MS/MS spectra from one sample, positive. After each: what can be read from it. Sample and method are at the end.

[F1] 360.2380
strong (>30%): 74.0971 [C4H12N+]
medium (5-30%): 57.0706 [C4H9+] 219.1959 [C12H27O3+] 230.0963 246.0926
weak (<5%): 73.0025
Assignment: Best ion formula, uncertain: C18H34NO6+. Estimated probability 0.66. RT = 3.9 min

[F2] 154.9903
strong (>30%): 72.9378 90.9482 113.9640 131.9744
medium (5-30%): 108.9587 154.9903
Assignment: Likely inorganic or metal-containing ion. Estimated probability 0.80. RT = 4.1 min

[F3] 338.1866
strong (>30%): 247.1320 [C13H17N3O2+•] 338.1859 [precursor]
medium (5-30%): 157.0974 [C7H13N2O2+] 168.0534 218.0924 [C11H12N3O2+] 218.1295 [C12H16N3O+] 220.2185 220.2415 225.1592 310.1909
Assignment: Best ion formula, uncertain: C20H24N3O2+. Estimated probability 0.85. RT = 3.9 min

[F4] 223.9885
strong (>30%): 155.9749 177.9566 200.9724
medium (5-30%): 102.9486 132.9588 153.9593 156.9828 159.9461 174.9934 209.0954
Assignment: Likely inorganic or metal-containing ion. Estimated probability 0.80. RT = 3.9 min

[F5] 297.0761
strong (>30%): 282.0522 [C16H10O5+•] 297.0755 [precursor]
medium (5-30%): 60.9544 61.0062 81.0699 223.2513 246.8509
weak (<5%): 101.0087
Assignment: Best ion formula, uncertain: C17H13O5+. Estimated probability 0.74. RT = 4.1 min

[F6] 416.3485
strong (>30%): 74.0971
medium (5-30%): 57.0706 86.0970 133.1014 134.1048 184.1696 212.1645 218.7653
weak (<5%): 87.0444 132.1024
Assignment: Fragments with one fitting formula: 133.1014 C10H13+, 86.0970 C5H12N+. Commonly read as 86.0970 (leucine or isoleucine immonium), though other structures fit. No formula scored well. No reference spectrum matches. RT = 4.1 min

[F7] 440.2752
strong (>30%): 70.0658 [C4H8N+]
medium (5-30%): 74.0971 [C4H12N+] 86.0968 [C5H12N+] 104.1074 [C5H14NO+] 181.9790 184.0732 [C9H12O4+•] 215.1389 [C10H19N2O3+] 219.8073 303.3349 310.8129
Assignment: Ion C22H38N3O6+, likely [M+H]+ of C22H37N3O6; structure open. A better scan would help confirm this. Estimated probability 0.76. RT = 4.1 min

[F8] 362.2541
strong (>30%): 74.0971 [C4H12N+] 214.0561
medium (5-30%): 57.0706 [C4H9+] 128.9891 129.0009 133.1137 135.8336 215.0629 231.0990
weak (<5%): 94.9368
Assignment: Best ion formula, uncertain: C18H36NO6+. A better scan would help confirm this. Estimated probability 0.75. RT = 4.0 min

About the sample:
Species: Bacillus subtilis
Study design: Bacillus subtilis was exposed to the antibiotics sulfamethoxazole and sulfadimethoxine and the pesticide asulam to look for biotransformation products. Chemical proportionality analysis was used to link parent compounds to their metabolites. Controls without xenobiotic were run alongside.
Sample metadata: treatment: sulfamethoxazole
Study: ChemProp2-Xenobiotic Metabolism
Tags: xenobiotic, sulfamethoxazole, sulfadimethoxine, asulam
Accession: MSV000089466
